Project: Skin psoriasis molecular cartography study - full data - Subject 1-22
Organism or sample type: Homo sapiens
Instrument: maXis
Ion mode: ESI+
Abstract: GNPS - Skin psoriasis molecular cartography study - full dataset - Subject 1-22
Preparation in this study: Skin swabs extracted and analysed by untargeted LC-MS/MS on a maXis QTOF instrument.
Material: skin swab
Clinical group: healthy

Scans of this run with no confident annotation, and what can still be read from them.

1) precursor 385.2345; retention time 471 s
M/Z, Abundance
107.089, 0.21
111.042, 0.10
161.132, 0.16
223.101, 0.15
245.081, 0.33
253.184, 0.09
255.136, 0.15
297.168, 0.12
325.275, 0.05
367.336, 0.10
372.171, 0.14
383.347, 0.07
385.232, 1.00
Ion formula probably C22H34NaO4+.

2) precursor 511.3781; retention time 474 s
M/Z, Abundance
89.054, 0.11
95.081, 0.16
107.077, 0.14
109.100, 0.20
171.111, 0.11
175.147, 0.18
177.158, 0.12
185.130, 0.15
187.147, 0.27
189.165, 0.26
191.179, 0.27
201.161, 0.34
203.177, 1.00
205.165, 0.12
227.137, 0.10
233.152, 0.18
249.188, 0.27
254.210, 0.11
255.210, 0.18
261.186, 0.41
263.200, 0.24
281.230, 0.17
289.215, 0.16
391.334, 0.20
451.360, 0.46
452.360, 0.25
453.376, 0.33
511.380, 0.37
Ion formula probably C33H51O4+.

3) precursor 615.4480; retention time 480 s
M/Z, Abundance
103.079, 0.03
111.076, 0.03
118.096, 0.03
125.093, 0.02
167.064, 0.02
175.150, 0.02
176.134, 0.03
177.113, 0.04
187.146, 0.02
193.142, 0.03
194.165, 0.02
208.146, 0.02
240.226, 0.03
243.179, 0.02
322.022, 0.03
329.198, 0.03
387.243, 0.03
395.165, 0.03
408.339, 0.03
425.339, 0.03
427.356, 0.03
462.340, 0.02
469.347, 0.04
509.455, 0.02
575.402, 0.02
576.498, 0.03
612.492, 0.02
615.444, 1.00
Ion formula probably C32H64NaO9+. Another ion of the same compound would help confirm this.

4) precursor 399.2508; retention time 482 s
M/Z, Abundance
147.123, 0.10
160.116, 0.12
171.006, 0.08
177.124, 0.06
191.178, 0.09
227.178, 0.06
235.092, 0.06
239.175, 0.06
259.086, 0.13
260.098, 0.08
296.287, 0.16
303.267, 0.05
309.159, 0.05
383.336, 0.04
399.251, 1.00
Ion formula probably C23H36NaO4+. A better scan would help confirm this.

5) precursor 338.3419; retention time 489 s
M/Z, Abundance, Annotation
100.092, 0.05, 
256.263, 0.60, C16H34NO+
257.271, 0.13, 
258.269, 0.04, 
297.165, 0.03, 
319.163, 0.03, 
336.190, 0.03, 
338.343, 1.00, C22H44NO+ (precursor)
Likely N-cyclohexylhexadecanamide, CCCCCCCCCCCCCCCC(=O)NC1CCCCC1 or a close isomer (C22H43NO, [M+H]+). Likely class: Fatty Acyls. (p = 0.73).
Structure candidates for C22H43NO [M+H]+, most likely first: N-cyclohexylhexadecanamide, CCCCCCCCCCCCCCCC(=O)NC1CCCCC1, p=0.73 | not listed, p=0.27

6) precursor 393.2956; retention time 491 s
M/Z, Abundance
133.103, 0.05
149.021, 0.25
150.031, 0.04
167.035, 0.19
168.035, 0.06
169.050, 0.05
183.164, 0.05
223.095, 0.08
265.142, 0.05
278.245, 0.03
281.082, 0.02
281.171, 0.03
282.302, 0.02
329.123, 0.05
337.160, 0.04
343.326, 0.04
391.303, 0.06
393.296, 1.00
Ion formula probably C22H42NaO4+. A better scan would help confirm this.

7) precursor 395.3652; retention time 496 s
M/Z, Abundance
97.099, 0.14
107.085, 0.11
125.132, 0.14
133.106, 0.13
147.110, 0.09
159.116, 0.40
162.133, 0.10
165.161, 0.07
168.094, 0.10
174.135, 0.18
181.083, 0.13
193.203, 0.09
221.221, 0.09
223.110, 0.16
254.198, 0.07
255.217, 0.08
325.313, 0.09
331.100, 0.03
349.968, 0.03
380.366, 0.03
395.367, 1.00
Ion formula C29H47+; adduct and structure open. A better scan would help confirm this.

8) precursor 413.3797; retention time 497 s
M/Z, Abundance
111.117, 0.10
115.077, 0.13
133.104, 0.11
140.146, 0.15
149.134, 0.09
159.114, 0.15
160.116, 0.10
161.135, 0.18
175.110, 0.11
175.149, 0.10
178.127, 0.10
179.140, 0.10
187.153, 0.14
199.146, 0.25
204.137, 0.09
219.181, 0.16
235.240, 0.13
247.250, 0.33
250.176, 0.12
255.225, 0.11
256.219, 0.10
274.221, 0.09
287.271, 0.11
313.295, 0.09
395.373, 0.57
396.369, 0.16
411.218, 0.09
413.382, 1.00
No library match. No formula scored well. Low-mass fragments fit 149.134 C11H17+, 111.117 C8H15+.

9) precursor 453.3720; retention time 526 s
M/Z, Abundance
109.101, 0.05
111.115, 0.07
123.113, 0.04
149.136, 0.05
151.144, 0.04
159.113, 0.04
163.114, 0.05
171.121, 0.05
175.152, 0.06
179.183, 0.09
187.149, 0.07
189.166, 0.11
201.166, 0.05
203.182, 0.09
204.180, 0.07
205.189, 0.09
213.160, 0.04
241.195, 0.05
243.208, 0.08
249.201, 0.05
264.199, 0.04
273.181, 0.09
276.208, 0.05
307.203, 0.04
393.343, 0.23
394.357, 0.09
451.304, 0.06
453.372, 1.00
Ion formula probably C31H49O2+.

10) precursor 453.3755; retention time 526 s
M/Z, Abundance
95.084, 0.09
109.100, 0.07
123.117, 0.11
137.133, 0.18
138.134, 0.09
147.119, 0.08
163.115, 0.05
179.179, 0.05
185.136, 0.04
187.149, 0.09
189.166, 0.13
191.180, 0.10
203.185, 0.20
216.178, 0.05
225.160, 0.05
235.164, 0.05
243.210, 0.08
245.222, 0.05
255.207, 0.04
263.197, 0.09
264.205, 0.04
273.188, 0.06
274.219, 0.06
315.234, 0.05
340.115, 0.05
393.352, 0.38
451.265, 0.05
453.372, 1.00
Ion formula probably C31H49O2+.

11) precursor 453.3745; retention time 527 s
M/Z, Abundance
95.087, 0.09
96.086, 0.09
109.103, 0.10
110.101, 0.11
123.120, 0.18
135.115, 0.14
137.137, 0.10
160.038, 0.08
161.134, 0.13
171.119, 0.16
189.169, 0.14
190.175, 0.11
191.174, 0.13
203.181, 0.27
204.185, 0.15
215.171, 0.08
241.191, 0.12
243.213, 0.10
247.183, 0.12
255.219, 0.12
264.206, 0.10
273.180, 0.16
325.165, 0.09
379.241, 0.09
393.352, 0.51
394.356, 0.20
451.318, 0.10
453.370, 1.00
Ion formula C31H49O2+; adduct and structure open. A better scan would help confirm this.

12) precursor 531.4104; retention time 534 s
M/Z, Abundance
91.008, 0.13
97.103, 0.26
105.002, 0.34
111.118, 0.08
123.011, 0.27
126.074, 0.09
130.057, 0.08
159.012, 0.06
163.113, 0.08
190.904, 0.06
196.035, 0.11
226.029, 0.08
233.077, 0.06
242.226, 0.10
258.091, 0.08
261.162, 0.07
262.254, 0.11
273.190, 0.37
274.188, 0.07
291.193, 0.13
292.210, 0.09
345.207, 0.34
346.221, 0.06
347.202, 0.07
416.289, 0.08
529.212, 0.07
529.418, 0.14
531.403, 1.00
Ion C30H59O5S+, likely [M+H]+ of C30H58O5S; structure open.

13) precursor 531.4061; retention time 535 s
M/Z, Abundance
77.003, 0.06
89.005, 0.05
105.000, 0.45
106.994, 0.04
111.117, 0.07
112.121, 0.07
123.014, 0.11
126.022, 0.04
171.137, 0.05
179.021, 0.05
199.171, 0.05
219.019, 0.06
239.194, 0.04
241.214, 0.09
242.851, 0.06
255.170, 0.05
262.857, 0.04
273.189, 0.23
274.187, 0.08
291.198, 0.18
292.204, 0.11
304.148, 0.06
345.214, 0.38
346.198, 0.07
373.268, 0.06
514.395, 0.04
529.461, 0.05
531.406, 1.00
Likely CCCCCCCCCCCCOC(=O)CCSCCC(=O)OCCCCCCC(O)CCCCC or a close isomer (C30H58O5S, [M+H]+).

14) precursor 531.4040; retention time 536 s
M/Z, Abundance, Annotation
85.098, 0.06, 
97.097, 0.08, 
105.000, 0.40, C3H5O2S+
107.016, 0.08, C3H7O2S+
111.114, 0.04, 
113.132, 0.05, C8H17+
123.008, 0.06, 
147.043, 0.05, 
158.969, 0.05, 
167.180, 0.06, C12H23+
169.191, 0.06, 
185.193, 0.05, 
190.017, 0.04, 
195.041, 0.05, 
267.154, 0.05, 
272.800, 0.04, 
273.186, 0.32, 
274.194, 0.05, 
275.205, 0.06, C15H31O2S+
291.209, 0.12, 
292.207, 0.05, 
323.119, 0.04, 
345.207, 0.24, C18H33O4S+
346.212, 0.09, 
371.242, 0.06, 
459.208, 0.04, 
475.229, 0.06, 
531.407, 1.00, C30H59O5S+ (precursor)
[M+H]+ of C30H58O5S; a weak lead is CCCCCCCCCCCCOC(=O)CCSCCC(=O)OCCCCCCC(O)CCCCC or something close to it. (p = 0.58).
Structure candidates for C30H58O5S [M+H]+, most likely first: CCCCCCCCCCCCOC(=O)CCSCCC(=O)OCCCCCCC(O)CCCCC, p=0.31 | Didodecyl 3,3'-sulphinylbispropionate, CCCCCCCCCCCCOC(=O)CC[S+]([O-])CCC(=O)OCCCCCCCCCCCC, p=0.08 | not listed, p=0.61

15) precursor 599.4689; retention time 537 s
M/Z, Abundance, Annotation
317.175, 0.08, C19H25O4+
411.361, 1.00, C29H47O+
412.366, 0.39, 
413.366, 0.05, 
599.476, 0.03, 
Ion C38H63O5+, likely [M+H]+ of C38H62O5; structure open. (p = 0.72).
Structure candidates for C38H62O5 [M+H]+, most likely first: CCC(CCC(C)C1CCC2C3C(=O)C=C4CC(OC(=O)CCCCCCCC(=O)O)CCC4(C)C3CCC12C)C(C)C (in silico), p=0.15 | not listed, p=0.85

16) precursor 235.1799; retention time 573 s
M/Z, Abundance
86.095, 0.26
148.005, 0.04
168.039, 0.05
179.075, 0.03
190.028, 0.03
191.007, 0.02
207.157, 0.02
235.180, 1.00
Ion formula C14H23N2O+; adduct and structure open. A better scan would help confirm this.

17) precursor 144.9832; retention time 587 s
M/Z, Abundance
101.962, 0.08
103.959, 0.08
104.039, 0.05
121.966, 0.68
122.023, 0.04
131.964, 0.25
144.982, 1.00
Reads as chromium adduct ion (CrC2H7NO3+). (p = 0.86)

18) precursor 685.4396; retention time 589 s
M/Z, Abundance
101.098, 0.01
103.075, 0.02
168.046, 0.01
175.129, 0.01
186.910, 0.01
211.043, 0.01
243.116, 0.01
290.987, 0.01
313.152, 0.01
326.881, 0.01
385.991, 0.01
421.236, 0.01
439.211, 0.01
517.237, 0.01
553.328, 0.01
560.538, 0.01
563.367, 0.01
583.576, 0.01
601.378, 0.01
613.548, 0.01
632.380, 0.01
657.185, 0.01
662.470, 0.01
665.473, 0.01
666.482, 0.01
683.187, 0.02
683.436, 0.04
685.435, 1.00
Ion formula probably C42H63NaO4P+. Another ion of the same compound would help confirm this.

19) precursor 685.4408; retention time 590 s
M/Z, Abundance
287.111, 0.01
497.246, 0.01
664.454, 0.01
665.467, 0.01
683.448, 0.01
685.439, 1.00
Ion formula probably C42H63NaO4P+. Another ion of the same compound would help confirm this.

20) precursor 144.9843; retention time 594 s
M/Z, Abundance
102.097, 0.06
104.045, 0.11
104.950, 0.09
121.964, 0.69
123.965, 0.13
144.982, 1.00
Reads as inorganic or metal-containing ion. A better scan would help confirm this. (p = 0.63)

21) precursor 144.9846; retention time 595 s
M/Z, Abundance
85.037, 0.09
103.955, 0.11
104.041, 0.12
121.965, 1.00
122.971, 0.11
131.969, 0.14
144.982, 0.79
Reads as chromium adduct ion (CrC2H7NO3+). (p = 0.86)
